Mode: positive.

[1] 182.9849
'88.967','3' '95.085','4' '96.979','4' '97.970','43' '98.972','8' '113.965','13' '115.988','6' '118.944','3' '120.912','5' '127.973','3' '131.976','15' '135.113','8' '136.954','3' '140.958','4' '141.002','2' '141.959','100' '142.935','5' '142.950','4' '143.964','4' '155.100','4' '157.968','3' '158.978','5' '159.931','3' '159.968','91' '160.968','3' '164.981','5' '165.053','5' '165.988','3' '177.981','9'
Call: Reads as inorganic or metal-containing ion. Elutes at 1.5 min.

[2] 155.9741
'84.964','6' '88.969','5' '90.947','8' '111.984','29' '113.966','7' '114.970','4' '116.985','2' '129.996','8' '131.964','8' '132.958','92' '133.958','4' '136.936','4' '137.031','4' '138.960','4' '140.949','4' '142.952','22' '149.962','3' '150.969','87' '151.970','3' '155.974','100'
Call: Reads as inorganic or metal-containing ion. Elutes at 1.5 min.

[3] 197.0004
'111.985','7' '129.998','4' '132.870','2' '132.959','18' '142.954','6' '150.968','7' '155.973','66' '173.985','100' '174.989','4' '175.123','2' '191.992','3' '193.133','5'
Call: Reads as inorganic or metal-containing ion. Elutes at 1.6 min.

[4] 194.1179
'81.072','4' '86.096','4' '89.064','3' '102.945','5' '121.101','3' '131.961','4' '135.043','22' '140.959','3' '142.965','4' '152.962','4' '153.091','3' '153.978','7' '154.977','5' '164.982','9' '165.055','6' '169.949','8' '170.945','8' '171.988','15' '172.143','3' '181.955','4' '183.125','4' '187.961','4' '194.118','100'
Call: Best ion formula, uncertain: C11H16NO2+. Elutes at 1.6 min.

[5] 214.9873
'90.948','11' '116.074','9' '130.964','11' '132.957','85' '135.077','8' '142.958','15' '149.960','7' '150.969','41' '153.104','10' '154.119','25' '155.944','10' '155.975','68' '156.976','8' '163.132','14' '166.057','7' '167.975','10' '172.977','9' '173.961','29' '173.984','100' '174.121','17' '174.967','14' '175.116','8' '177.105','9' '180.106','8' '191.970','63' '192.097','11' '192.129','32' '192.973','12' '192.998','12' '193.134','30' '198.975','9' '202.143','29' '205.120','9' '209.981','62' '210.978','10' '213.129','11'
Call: Reads as inorganic or metal-containing ion. Elutes at 1.6 min.

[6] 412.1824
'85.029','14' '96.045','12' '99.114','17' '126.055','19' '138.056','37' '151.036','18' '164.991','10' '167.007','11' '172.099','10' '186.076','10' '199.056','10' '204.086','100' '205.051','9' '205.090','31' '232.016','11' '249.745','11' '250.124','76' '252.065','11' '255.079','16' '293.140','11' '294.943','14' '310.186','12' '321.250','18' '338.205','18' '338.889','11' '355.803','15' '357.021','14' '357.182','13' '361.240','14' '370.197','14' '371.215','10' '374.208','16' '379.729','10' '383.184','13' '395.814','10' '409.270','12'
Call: C16H30NO11+; most likely C16H29NO11 as [M+H]+. No structure assigned. Elutes at 1.6 min.

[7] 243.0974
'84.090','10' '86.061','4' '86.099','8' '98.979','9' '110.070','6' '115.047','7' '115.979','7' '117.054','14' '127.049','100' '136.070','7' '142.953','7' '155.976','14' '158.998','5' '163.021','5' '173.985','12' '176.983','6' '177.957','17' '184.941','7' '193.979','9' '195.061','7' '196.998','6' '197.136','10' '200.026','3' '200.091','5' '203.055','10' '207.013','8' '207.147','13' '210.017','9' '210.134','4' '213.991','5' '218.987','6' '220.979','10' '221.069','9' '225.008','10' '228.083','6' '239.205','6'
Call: Best ion formula, uncertain: C10H15N2O5+. Elutes at 1.7 min.
Structure candidates for C10H14N2O5 [M+H]+, most likely first: Thymidine, Cc1cn(C2CC(O)C(CO)O2)c(=O)[nH]c1=O 0.22; Cc1cn(C2OCC(O)C2CO)c(=O)nc1O 0.03; other 0.75
Assigned peaks: m/z 86.061 C4H8NO+ (loss of C6H7NO4); m/z 117.054 C5H9O3+ (loss of C5H6N2O2); m/z 127.049 C5H7N2O2+ (loss of C5H8O3); m/z 200.091 C9H14NO4+ (loss of HNCO)

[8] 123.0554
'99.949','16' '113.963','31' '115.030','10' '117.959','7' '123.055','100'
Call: Best ion formula, uncertain: C6H7N2O+. A better scan would help confirm this. Elutes at 1.7 min.

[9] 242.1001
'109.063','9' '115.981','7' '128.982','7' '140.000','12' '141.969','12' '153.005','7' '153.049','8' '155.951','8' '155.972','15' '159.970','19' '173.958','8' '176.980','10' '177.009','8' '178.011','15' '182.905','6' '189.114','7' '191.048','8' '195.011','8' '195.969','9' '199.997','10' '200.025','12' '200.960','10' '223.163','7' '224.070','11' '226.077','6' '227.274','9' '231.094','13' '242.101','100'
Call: Best ion formula, uncertain: C11H16NO5+. A better scan would help confirm this. Some main peaks are unassigned, so the spectrum may be mixed. Elutes at 1.8 min.

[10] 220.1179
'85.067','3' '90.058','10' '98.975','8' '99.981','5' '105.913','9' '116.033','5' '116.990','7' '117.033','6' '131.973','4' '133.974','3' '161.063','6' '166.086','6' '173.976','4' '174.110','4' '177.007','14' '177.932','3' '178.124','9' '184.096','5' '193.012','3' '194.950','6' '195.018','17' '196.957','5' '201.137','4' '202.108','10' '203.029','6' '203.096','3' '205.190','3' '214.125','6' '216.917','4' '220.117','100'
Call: Best ion formula, uncertain: C9H18NO5+. Elutes at 1.8 min.

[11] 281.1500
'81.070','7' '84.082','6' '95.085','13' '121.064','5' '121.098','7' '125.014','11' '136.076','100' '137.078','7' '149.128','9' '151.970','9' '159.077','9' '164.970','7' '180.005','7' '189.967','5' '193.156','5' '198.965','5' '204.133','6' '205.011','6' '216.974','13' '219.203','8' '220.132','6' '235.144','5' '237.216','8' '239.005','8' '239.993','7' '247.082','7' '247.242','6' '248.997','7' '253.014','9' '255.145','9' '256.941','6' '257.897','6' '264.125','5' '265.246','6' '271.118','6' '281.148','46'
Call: C14H21N2O4+; most likely C14H20N2O4 as [M+H]+. No structure assigned. Likely class: Carboxylic acids and derivatives. Elutes at 1.8 min.
Assigned peaks: m/z 81.070 C6H9+; m/z 84.082 C5H10N+ (loss of C9H11NO4); m/z 95.085 C7H11+ (loss of C7H10N2O4); m/z 121.064 C8H9O+ (loss of C6H12N2O3); m/z 121.098 C4H13N2O2+ (loss of C10H8O2); m/z 136.076 C8H10NO+ (loss of C6H11NO3); m/z 149.128 C6H17N2O2+ (loss of C8H4O2); m/z 159.077 C6H11N2O3+ (loss of C8H10O); m/z 220.132 C13H18NO2+ (loss of CH3NO2); m/z 235.144 C13H19N2O2+ (loss of CH2O2); m/z 281.148 C14H21N2O4+ precursor

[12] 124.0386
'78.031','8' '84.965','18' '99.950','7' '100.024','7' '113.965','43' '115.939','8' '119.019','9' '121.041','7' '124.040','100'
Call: Best ion formula, uncertain: C6H6NO2+. A better scan would help confirm this. Elutes at 1.8 min.

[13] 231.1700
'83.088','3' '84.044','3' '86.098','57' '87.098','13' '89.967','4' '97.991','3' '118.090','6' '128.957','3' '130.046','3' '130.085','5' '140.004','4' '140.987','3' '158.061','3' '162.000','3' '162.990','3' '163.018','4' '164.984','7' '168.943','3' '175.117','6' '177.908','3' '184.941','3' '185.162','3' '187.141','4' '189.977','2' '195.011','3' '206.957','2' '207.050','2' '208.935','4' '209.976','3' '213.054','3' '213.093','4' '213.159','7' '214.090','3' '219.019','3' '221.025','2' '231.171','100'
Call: C11H23N2O3+; most likely C11H22N2O3 as [M+H]+. No structure assigned. Likely class: Carboxylic acids and derivatives. Elutes at 1.8 min.
Assigned peaks: m/z 84.044 C4H6NO+ (loss of C7H17NO2); m/z 86.098 C5H12N+ (loss of C6H11NO3); m/z 130.085 C6H12NO2+ (loss of C5H11NO); m/z 213.159 C11H21N2O2+ (loss of H2O); m/z 231.171 C11H23N2O3+ precursor

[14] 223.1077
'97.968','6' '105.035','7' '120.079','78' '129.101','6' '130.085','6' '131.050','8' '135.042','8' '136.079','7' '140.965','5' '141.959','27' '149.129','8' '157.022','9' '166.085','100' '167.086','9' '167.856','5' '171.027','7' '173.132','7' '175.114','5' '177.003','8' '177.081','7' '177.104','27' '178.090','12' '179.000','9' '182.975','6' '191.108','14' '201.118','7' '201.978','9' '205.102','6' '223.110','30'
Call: Tentatively Glycyl-phenylalanine, NCC(=O)NC(Cc1ccccc1)C(=O)O or a related isomer (C11H14N2O3, [M+H]+). Likely class: Carboxylic acids and derivatives. Elutes at 1.9 min.
Structure candidates for C11H14N2O3 [M+H]+, most likely first: Glycyl-phenylalanine, NCC(=O)NC(Cc1ccccc1)C(=O)O 0.58; 2-(methylcarbamoylamino)-3-phenylpropanoic acid, CNC(=O)NC(Cc1ccccc1)C(=O)O 0.04; other 0.38
Assigned peaks: m/z 120.079 C8H10N+ (loss of C3H5NO3); m/z 130.085 C6H12NO2+ (loss of C5H3NO); m/z 131.050 C9H7O+ (loss of C2H8N2O2); m/z 135.042 C8H7O2+ (loss of C3H8N2O); m/z 166.085 C9H12NO2+ (loss of C2H3NO)

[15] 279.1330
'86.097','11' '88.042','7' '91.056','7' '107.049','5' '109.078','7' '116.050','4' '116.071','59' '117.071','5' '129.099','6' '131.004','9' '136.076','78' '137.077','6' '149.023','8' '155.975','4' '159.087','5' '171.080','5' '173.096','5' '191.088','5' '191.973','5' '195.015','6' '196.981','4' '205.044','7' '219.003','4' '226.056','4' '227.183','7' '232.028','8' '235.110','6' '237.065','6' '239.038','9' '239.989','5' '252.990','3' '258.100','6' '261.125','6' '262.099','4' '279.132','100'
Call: Tentatively tyrosyl-proline, NC(Cc1ccc(O)cc1)C(=O)N1CCCC1C(=O)O or a related isomer (C14H18N2O4, [M+H]+). Elutes at 1.9 min.
Structure candidates for C14H18N2O4 [M+H]+, most likely first: tyrosyl-proline, NC(Cc1ccc(O)cc1)C(=O)N1CCCC1C(=O)O 0.32; other 0.68
Assigned peaks: m/z 86.097 C5H12N+ (loss of C9H7NO4); m/z 107.049 C7H7O+ (loss of C7H12N2O3); m/z 116.050 C8H6N+ (loss of C6H13NO4); m/z 116.071 C5H10NO2+ (loss of C9H9NO2); m/z 117.071 C9H9+ (loss of C5H10N2O4); m/z 136.076 C8H10NO+ (loss of C6H9NO3); m/z 149.023 C8H5O3+ (loss of C6H14N2O); m/z 171.080 C12H11O+ (loss of C2H8N2O3); m/z 173.096 C12H13O+ (loss of C2H6N2O3); m/z 261.125 C14H17N2O3+ (loss of H2O); m/z 279.132 C14H19N2O4+ precursor

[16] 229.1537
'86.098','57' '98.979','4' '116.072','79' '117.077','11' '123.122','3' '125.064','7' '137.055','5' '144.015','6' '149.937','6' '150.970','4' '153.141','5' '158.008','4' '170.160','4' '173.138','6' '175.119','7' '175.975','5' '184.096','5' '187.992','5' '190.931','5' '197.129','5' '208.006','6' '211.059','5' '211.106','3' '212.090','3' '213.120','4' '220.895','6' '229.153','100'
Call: Best ion formula, uncertain: C11H21N2O3+. Elutes at 2.0 min.

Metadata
Sample origin: Mus musculus
MS platform: maXis
Preparation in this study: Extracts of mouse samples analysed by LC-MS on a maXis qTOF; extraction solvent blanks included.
Model: MUP-uPA
Genotype: wild type
Study: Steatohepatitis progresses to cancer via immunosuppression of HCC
